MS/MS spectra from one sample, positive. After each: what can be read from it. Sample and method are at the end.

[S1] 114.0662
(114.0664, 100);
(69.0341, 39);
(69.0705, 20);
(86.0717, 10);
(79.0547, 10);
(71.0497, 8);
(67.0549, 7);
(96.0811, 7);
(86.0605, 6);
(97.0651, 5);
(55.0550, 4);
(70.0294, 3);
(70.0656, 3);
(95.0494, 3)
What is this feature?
Peaks explained: 86.0717 C3H8N3+, 70.0294 C3H4NO+. C4H8N3O+; most likely C4H7N3O as [M+H]+. No structure assigned. Retention 0.0 min.

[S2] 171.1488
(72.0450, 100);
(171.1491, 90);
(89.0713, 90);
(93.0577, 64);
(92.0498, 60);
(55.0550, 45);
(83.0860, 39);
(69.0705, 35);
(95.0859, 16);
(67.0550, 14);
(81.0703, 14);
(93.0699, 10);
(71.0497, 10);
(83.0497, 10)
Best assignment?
Assigned ions: 92.0498 C6H6N+, 89.0713 C3H9N2O+, 72.0450 C3H6NO+. C9H19N2O+; most likely C9H18N2O as [M+H]+. No structure assigned. Confidence 0.81. Retention 0.0 min.
Possible structures for C9H18N2O [M+H]+ (probability): 3-Cyclohexyl-1,1-dimethylurea, CN(C)C(=O)NC1CCCCC1 (16%); other (84%)

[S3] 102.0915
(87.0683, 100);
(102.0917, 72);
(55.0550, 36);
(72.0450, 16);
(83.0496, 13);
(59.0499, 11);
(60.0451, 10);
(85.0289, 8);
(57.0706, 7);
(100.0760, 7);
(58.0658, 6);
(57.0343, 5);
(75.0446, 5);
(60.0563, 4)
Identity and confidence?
Fragments: 72.0450 C3H6NO+, 55.0550 C4H7+. Tentative composition C5H12NO+. Confidence 0.80. Retention 0.0 min.

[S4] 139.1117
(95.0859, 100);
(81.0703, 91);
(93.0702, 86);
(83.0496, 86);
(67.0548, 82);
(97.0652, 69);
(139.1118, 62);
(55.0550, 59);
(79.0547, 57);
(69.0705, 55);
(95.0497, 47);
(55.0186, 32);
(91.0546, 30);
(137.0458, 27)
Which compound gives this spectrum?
Mass differences fit C3H6 to 97.0652, C2H6O to 93.0702, C4H8 to 83.0496. Fragments with one fitting formula: 95.0859 C7H11+, 93.0702 C7H9+, 81.0703 C6H9+. Retention 0.0 min.

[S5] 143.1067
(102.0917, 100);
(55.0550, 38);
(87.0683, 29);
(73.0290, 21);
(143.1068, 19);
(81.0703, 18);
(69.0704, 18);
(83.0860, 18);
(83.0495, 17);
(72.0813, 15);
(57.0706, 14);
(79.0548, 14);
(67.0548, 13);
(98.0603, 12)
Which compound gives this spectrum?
Fragment formulas: 83.0860 C6H11+, 83.0495 C5H7O+, 81.0703 C6H9+, 73.0290 C3H5O2+, 69.0704 C5H9+, 55.0550 C4H7+. C8H15O2+; most likely C8H14O2 as [M+H]+. No structure assigned. Confidence 0.93. Retention 0.0 min.

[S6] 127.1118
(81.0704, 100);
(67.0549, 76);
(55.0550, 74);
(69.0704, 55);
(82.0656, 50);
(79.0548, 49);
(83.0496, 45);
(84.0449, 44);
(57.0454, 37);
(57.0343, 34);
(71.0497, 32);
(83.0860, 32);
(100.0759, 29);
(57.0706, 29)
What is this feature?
Mass differences fit C2H6O to 81.0704, C4H8 to 71.0497. Fragments with one fitting formula: 81.0704 C6H9+, 67.0549 C5H7+, 55.0550 C4H7+. Retention 0.1 min.

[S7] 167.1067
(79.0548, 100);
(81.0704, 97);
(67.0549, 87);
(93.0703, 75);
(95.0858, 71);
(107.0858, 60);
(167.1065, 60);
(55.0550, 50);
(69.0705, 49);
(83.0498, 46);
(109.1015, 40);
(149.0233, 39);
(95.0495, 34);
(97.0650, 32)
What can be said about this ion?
Mass differences fit C2H4O2 to 107.0858. Fragments with one fitting formula: 81.0704 C6H9+, 79.0548 C6H7+, 67.0549 C5H7+. Retention 0.1 min.

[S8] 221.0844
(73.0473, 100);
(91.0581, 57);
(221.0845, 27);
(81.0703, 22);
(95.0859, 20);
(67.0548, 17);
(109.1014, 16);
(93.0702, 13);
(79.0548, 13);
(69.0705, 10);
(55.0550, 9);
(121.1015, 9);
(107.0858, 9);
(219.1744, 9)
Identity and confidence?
Fragments with one fitting formula: 95.0859 C7H11+, 81.0703 C6H9+, 67.0548 C5H7+. Retention 0.1 min.

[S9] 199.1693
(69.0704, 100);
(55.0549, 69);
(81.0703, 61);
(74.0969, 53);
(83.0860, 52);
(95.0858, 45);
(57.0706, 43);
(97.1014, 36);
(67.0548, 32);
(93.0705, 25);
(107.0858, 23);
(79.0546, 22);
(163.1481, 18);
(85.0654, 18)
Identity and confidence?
Assigned ions: 81.0703 C6H9+, 69.0704 C5H9+, 55.0549 C4H7+. C12H23O2+; most likely C12H22O2 as [M+H]+. No structure assigned. Confidence 0.70. Retention 0.1 min.

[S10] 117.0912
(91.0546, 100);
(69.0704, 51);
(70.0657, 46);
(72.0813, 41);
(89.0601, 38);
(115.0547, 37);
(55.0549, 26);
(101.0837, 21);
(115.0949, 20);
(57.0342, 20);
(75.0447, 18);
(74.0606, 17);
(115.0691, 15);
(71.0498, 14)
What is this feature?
Mass differences fit C2H4 to 89.0601, C3H6 to 75.0447, C2H6O to 71.0498. Fragments with one fitting formula: 72.0813 C4H10N+, 70.0657 C4H8N+, 69.0704 C5H9+. Often a marker: 70.0657 (proline immonium); isomers are possible. Retention 0.1 min.

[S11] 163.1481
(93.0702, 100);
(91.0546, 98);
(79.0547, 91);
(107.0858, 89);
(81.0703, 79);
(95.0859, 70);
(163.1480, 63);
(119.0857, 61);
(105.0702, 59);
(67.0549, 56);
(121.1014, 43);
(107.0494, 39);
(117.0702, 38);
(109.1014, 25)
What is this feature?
Ranked ion formulas (unconfirmed): C12H19+ 0.78. If C12H19+: fragment formulas: 107.0858 C8H11+, 93.0702 C7H9+, 91.0546 C7H7+, 79.0547 C6H7+. Mass differences fit C3H6 to 121.1014, C4H8 to 107.0858, C5H8 to 95.0859. Retention 0.1 min.

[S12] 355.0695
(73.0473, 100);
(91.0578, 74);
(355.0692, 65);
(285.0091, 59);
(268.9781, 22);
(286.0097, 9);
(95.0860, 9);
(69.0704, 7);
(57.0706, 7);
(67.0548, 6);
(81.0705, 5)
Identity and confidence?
Likely siloxane background ion. Confidence 0.95. Retention 0.1 min.

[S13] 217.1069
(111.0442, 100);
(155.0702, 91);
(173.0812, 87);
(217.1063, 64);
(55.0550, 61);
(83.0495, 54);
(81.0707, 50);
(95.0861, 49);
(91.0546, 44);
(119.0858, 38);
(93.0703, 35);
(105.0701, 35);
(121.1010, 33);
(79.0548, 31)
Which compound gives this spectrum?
Tentatively Lactone G (AA-DEG), O=C1CCCCC(=O)OCCOCCO1 or a related isomer (C10H16O5, [M+H]+). A better scan would help confirm this. Confidence 0.60. Retention 0.1 min.
Possible structures (probability): Lactone G (AA-DEG), O=C1CCCCC(=O)OCCOCCO1 as [M+H]+ (25%); bis(2-hydroxyethyl) hexanedioate, O=C(CCCCC(=O)OCCO)OCCO as [M+H-H2O]+ (11%); other (64%)

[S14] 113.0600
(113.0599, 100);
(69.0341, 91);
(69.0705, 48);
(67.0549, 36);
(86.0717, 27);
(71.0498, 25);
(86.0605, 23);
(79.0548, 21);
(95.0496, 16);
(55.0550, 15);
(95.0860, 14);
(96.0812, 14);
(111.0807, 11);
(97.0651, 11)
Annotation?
Fragments: 69.0705 C5H9+, 69.0341 C4H5O+. Tentative composition C6H9O2+. May be an in-source fragment. Confidence 0.89. Retention 0.1 min.

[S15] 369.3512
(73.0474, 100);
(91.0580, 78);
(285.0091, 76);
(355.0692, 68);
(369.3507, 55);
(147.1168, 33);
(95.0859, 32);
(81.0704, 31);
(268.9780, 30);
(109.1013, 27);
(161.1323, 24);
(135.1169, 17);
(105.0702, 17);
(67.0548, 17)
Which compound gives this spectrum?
Fragment formulas: 161.1323 C12H17+, 147.1168 C11H15+, 135.1169 C10H15+, 109.1013 C8H13+, 95.0859 C7H11+, 81.0704 C6H9+. Composition C27H45+; not identified further. Some main peaks are unassigned, so the spectrum may be mixed. Retention 0.1 min.

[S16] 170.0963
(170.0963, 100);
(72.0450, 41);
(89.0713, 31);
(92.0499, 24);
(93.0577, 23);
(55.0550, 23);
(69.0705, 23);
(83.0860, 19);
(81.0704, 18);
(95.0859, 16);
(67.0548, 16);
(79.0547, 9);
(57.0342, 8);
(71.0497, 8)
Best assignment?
Peaks explained: 92.0499 C6H6N+, 81.0704 C6H9+, 55.0550 C4H7+. Composition C12H12N+; not identified further. Retention 0.1 min.

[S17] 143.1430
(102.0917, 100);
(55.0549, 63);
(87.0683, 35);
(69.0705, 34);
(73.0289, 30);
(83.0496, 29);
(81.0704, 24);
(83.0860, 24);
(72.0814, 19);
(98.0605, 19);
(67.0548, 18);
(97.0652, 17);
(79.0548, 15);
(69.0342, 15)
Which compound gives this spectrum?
Fragments with one fitting formula: 83.0860 C6H11+, 69.0705 C5H9+, 55.0549 C4H7+. Retention 0.1 min.

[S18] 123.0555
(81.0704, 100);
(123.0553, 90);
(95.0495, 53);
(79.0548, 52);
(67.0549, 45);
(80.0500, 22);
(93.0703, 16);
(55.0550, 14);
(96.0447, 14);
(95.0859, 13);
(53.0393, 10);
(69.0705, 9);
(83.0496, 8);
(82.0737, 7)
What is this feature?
Peaks explained: 96.0447 C5H6NO+, 80.0500 C5H6N+, 67.0549 C5H7+, 55.0550 C4H7+. Composition C6H7N2O+; not identified further. Retention 0.1 min.

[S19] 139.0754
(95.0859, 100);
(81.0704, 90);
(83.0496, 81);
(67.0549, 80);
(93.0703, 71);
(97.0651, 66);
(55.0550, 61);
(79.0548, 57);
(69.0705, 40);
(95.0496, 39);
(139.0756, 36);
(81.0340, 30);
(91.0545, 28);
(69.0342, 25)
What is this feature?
Mass differences fit C2H2O to 97.0651, CO2 to 95.0859, CH2O2 to 93.0703, C2H4O2 to 79.0548. Fragments with one fitting formula: 95.0859 C7H11+, 83.0496 C5H7O+, 81.0704 C6H9+. Retention 0.2 min.

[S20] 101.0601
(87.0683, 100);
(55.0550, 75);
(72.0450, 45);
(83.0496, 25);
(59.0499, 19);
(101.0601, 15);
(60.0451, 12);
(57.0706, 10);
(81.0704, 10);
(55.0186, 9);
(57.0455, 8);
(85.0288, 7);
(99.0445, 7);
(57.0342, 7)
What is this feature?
Composition C5H9O2+; not identified further. A better scan would help confirm this. Retention 0.2 min.

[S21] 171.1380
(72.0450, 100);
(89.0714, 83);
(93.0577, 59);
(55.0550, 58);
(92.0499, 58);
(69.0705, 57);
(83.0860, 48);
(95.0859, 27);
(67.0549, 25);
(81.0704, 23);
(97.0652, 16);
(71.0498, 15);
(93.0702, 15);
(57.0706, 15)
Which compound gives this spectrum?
C10H19O2+; most likely C10H18O2 as [M+H]+. No structure assigned. Confidence 0.90. Retention 0.2 min.

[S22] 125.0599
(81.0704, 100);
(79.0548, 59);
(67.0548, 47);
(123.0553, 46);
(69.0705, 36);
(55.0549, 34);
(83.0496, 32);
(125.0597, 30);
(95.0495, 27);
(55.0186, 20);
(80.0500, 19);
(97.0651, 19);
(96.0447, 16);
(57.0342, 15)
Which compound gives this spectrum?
Assigned ions: 81.0704 C6H9+, 79.0548 C6H7+, 67.0548 C5H7+. C7H9O2+; most likely C7H8O2 as [M+H]+. No structure assigned. Confidence 0.76. Retention 0.2 min.
Possible structures for C7H8O2 [M+H]+ (probability): Gastrodigenin, OCc1ccc(O)cc1 (8%); Methylhydroquinone, Cc1cc(O)ccc1O (7%); 3-hydroxybenzyl alcohol, OCc1cccc(O)c1 (4%); Salicyl alcohol, OCc1ccccc1O (3%); other (78%)

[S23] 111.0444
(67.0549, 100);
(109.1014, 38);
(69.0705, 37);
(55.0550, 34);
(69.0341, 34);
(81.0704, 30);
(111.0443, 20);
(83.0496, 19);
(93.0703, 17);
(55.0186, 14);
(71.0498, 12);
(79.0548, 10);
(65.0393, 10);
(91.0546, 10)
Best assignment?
Peaks explained: 83.0496 C5H7O+, 69.0341 C4H5O+, 67.0549 C5H7+, 65.0393 C5H5+, 55.0550 C4H7+, 55.0186 C3H3O+. C6H7O2+; most likely C6H6O2 as [M+H]+. No structure assigned. Confidence 0.85. Retention 0.2 min.
Possible structures for C6H6O2 [M+H]+ (probability): Hydroquinone, Oc1ccc(O)cc1 (16%); Catechol, Oc1ccccc1O (5%); Resorcinol, Oc1cccc(O)c1 (4%); other (75%)

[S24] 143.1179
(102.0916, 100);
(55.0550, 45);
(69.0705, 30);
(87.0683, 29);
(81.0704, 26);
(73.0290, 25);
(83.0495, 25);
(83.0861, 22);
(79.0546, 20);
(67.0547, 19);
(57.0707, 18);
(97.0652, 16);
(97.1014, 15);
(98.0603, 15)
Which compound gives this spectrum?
Assigned ions: 102.0916 C5H12NO+, 55.0550 C4H7+. Tentative composition C7H15N2O+. Confidence 0.90. Retention 0.2 min.

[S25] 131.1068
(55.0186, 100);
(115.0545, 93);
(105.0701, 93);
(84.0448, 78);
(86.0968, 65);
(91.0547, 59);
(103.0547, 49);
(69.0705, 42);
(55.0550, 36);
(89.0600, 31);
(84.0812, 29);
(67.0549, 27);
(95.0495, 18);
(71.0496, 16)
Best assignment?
Mass differences fit C3H6 to 89.0600. Fragments with one fitting formula: 86.0968 C5H12N+, 69.0705 C5H9+, 55.0550 C4H7+. Often a marker: 86.0968 (leucine or isoleucine immonium); isomers are possible. Retention 0.2 min.

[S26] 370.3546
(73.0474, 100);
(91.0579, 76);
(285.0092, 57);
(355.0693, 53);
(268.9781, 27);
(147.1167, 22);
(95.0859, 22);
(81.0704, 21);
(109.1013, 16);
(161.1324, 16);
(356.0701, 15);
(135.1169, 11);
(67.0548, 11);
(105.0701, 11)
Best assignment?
Likely siloxane background ion. Confidence 0.95. Retention 0.2 min.

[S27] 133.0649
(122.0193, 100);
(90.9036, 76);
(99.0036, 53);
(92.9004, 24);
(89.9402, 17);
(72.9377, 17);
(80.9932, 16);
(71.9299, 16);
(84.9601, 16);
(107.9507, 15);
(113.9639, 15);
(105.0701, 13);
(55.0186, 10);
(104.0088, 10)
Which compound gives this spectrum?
Composition C9H9O+; not identified further. A better scan would help confirm this. Some main peaks are unassigned, so the spectrum may be mixed. Retention 0.2 min.

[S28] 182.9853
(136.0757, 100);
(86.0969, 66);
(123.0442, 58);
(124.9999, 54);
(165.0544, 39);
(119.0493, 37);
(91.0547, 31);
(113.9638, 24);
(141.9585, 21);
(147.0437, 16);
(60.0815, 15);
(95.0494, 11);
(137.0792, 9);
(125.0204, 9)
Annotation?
Probably not a sample metabolite as such: iron adduct ion, FeC5H7N2O2+. A better scan would help confirm this. Confidence 0.91. Retention 0.2 min.

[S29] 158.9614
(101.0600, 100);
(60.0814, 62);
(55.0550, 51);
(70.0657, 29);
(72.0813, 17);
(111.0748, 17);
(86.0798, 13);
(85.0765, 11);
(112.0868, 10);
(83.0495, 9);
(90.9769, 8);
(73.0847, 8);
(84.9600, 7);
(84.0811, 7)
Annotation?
Likely inorganic or metal-containing ion. A better scan would help confirm this. Confidence 0.78. Retention 0.2 min.

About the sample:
Sample origin: Mus musculus
Acquired on: Q Exactive
Sample metadata: extract: methanol-water (1:1); material: heart slices; latitude and longitude as deposited: 35.19 N, 97.44 W; method: C8 column, positive mode, Q Exactive
Title: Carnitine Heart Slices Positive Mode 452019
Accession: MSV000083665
